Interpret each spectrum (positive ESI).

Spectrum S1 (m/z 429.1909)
{"peak_mz": [133.0649, 237.1118, 209.1175, 81.0337, 105.0699, 83.0493, 69.0341, 123.0804, 111.0442, 181.0487], "i": [100, 13, 11, 3, 3, 3, 2, 2, 2, 2], "annotation": ["C9H9O+", "C13H17O4+ (loss of C11H12O3)", "C12H17O3+", "", "", "", "", "", "", ""]}
-> Best ion formula, uncertain: C24H29O7+. tR 238 s.

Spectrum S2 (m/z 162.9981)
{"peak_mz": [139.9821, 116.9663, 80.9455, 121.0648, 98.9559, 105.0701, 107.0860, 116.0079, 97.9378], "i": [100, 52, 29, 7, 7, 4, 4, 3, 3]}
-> Reads as inorganic or metal-containing ion. tR 236 s.

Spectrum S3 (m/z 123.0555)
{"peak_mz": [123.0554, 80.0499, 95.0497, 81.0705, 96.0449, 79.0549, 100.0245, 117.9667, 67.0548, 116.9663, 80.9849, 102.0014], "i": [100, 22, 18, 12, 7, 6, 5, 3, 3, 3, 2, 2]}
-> Likely Nicotinamide, NC(=O)c1cccnc1 (C6H6N2O, [M+H]+). tR 227 s.

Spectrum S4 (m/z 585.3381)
{"peak_mz": [216.1231, 123.1169, 159.0653, 371.2173, 202.1073, 81.0703, 102.0918, 324.2157, 115.0391, 84.0814, 585.3343, 99.0441, 145.0491, 84.0446, 242.1386, 216.0992, 67.0547, 176.0918, 330.7291, 162.8323, 226.7521, 141.0329], "i": [100, 46, 29, 25, 22, 21, 16, 13, 12, 12, 10, 8, 7, 6, 4, 4, 4, 3, 3, 2, 2, 2], "annotation": ["C10H18NO4+", "C9H15+", "C7H11O4+", "", "C9H16NO4+", "C6H9+", "C5H12NO+", "", "C5H7O3+", "C5H10N+", "C29H49N2O10+ precursor", "C5H7O2+", "C6H9O4+", "C4H6NO+", "C12H20NO4+", "", "", "", "", "", "", ""]}
-> Best ion formula, uncertain: C29H49N2O10+. tR 227 s.

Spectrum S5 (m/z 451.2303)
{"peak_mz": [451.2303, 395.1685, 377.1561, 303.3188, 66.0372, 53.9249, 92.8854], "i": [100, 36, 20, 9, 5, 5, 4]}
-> Best ion formula, uncertain: C22H36NaO8+. tR 232 s.

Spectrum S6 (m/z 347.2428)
{"peak_mz": [329.2321, 95.0858, 177.1636, 71.0497, 195.1744, 99.0444, 101.0600, 87.0444, 83.0495, 81.0704, 175.1481, 213.1842, 83.0861, 69.0340, 109.1012, 97.1017, 135.1164, 121.1012, 281.2111, 69.0705, 55.0551, 193.1594], "i": [100, 53, 53, 48, 47, 45, 43, 36, 36, 32, 28, 28, 25, 25, 24, 23, 20, 18, 17, 16, 16, 15], "annotation": ["", "C7H11+", "C13H21+ (loss of C5H14O6)", "C4H7O+", "C13H23O+ (loss of C5H12O5)", "C5H7O2+", "C5H9O2+", "C4H7O2+", "C5H7O+", "C6H9+", "C13H19+ (loss of C5H16O6)", "", "C6H11+", "C4H5O+", "C8H13+", "C7H13+", "C10H15+", "C9H13+", "C17H29O3+ (loss of CH6O3)", "C5H9+", "C4H7+", ""]}
-> Composition C18H35O6+; not identified further. tR 252 s.

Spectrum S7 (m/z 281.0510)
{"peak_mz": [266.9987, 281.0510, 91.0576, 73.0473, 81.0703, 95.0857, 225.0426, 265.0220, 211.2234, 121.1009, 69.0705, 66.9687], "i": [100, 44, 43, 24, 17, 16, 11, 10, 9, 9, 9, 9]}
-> Reads as siloxane background ion. tR 252 s.

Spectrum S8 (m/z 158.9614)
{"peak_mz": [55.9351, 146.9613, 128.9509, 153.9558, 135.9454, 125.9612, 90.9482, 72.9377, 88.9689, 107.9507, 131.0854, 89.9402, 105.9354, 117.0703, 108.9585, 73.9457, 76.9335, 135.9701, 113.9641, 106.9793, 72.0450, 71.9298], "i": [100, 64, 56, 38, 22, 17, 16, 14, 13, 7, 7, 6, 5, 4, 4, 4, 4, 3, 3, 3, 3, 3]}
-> Reads as inorganic or metal-containing ion. tR 248 s.

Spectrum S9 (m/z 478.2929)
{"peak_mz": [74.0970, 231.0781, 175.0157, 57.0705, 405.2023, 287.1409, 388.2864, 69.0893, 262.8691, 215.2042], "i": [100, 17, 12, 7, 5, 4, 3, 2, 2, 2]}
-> Ranked ion formulas (unconfirmed): C23H45NO7P+ (73% of fragment height). Top candidate: [M+H]+ of C23H44NO7P. Under C23H45NO7P+: fragment formulas: 287.1409 C14H24O4P+, 231.0781 C10H16O4P+, 175.0157 C6H8O4P+, 74.0970 C4H12N+, 57.0705 C4H9+. tR 252 s.

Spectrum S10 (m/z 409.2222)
{"peak_mz": [57.0706, 83.0497, 409.2197, 231.1367, 207.1008, 71.0496, 247.1691, 291.1581, 222.9121, 249.1492, 189.1279, 87.0115, 303.3075, 137.8315, 139.0436], "i": [100, 84, 26, 20, 19, 15, 14, 12, 10, 8, 8, 7, 7, 7, 5], "annotation": ["C4H9+", "C5H7O+", "C22H33O7+ precursor", "", "", "C4H7O+", "C16H23O2+ (loss of C6H10O5)", "", "", "C15H21O3+ (loss of C7H12O4)", "C13H17O+", "", "", "", ""]}
-> Best ion formula, uncertain: C22H33O7+. tR 239 s.

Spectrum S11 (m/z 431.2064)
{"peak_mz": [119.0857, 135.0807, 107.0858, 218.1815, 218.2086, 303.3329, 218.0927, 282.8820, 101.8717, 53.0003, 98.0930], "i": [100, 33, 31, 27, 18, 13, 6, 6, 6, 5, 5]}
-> Ranked ion formulas (unconfirmed): C24H31O7+ (46% of fragment height). Top candidate: [M+H]+ of C24H30O7. Under C24H31O7+: fragment formulas: 135.0807 C9H11O+, 119.0857 C9H11+, 107.0858 C8H11+. tR 226 s.

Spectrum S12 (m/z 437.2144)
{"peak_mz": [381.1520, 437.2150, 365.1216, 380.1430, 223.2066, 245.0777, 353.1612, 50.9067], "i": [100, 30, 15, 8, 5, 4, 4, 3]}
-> Precursor loses C4H8 to 381.1520. Ranked ion formulas (unconfirmed): C21H34NaO8+ (73% of fragment height). Top candidate: [M+Na]+ of C21H34O8. Under C21H34NaO8+: fragment formulas: 381.1520 C17H26NaO8+, 365.1216 C16H22NaO8+, 223.2066 C15H27O+. tR 225 s.

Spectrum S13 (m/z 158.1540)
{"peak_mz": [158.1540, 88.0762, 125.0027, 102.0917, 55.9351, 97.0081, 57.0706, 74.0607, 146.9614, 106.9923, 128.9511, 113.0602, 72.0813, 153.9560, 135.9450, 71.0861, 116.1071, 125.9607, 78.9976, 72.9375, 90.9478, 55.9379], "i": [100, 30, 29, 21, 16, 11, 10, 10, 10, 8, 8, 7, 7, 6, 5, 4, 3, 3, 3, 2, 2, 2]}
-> Likely formula C9H19NO ([M+H]+, ion C9H20NO+). tR 228 s.

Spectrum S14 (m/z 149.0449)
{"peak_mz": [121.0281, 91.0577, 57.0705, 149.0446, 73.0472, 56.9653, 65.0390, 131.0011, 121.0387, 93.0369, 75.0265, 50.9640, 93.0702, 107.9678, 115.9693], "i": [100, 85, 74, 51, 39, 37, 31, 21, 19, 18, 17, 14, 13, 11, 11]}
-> Unassigned. tR 225 s.

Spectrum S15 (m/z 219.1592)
{"peak_mz": [57.0705, 203.1425, 127.1118, 109.1016, 119.0858, 121.1010, 175.1327, 174.9952, 73.0703, 84.9515], "i": [100, 26, 24, 13, 12, 9, 7, 6, 6, 6], "annotation": ["C4H9+ (loss of C7H14O4)", "", "C8H15O+ (loss of C3H8O3)", "C8H13+ (loss of C3H10O4)", "C9H11+ (loss of C2H12O4)", "C9H13+ (loss of C2H10O4)", "C9H19O3+ (loss of C2H4O)", "", "", ""]}
-> Likely formula C11H22O4 ([M+H]+, ion C11H23O4+). tR 237 s.

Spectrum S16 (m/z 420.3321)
{"peak_mz": [74.0971, 218.7702, 71.0860, 57.0706, 303.3338, 149.0231, 183.9485, 64.9854], "i": [100, 31, 19, 16, 11, 11, 5, 5], "annotation": ["C4H12N+", "", "C5H11+", "C4H9+", "", "", "", ""]}
-> Best ion formula, uncertain: C22H46NO6+. tR 252 s.

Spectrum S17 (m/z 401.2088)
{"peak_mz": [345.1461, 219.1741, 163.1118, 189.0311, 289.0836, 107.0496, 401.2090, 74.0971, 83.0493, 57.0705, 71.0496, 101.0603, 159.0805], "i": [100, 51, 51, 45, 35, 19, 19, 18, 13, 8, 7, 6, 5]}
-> Precursor loses C4H8 to 345.1461. Small ions: 163.1118 C11H15O+, 107.0496 C7H7O+, 101.0603 C5H9O2+, 83.0493 C5H7O+, 74.0971 C4H12N+, 71.0496 C4H7O+, 57.0705 C4H9+. tR 242 s.

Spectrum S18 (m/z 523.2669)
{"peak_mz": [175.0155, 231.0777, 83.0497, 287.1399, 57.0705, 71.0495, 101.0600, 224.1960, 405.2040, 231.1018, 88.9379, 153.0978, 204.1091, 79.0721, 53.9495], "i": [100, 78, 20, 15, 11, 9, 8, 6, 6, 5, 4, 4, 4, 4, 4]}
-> Small ions: 101.0600 C5H9O2+, 83.0497 C5H7O+, 71.0495 C4H7O+, 57.0705 C4H9+. tR 233 s.

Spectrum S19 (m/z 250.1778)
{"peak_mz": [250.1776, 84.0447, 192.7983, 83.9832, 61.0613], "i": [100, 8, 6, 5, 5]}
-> Composition C13H25NNaO2+; not identified further. This ion alone may not settle the call. tR 241 s.

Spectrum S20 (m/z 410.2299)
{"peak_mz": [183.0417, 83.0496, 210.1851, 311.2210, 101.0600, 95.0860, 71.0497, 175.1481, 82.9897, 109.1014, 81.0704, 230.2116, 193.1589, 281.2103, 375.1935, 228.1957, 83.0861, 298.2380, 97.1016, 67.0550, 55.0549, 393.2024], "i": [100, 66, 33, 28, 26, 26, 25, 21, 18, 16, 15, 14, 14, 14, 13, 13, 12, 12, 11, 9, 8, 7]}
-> Precursor loses H2O + NH3 to 375.1935. Small ions: 109.1014 C8H13+, 101.0600 C5H9O2+, 97.1016 C7H13+, 95.0860 C7H11+, 83.0861 C6H11+, 83.0496 C5H7O+, 81.0704 C6H9+, 71.0497 C4H7O+. tR 224 s.

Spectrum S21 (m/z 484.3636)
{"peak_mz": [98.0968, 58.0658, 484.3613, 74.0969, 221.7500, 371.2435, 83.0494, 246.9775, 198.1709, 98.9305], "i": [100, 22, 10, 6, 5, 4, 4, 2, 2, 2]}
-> Ranked ion formulas (unconfirmed): C27H50NO6+ (59% of fragment height). Under C27H50NO6+: main product ions: 371.2435 C20H35O6+, 98.0968 C6H12N+, 83.0494 C5H7O+, 74.0969 C4H12N+, 58.0658 C3H8N+. tR 244 s.

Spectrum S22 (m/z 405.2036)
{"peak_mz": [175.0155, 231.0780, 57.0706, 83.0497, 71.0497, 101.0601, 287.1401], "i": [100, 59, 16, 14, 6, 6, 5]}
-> Small ions: 101.0601 C5H9O2+, 83.0497 C5H7O+, 71.0497 C4H7O+. Ranked ion formulas (unconfirmed): C24H30NaO4+ (77% of fragment height). tR 252 s.

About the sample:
Organism or sample type: Escherichia coli
MS platform: Q Exactive HF
Strain: BW25113
Extract: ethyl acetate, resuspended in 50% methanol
Material: cell extract
Treatment: incubated with E. coli CutA
Genotype: wild type
Title: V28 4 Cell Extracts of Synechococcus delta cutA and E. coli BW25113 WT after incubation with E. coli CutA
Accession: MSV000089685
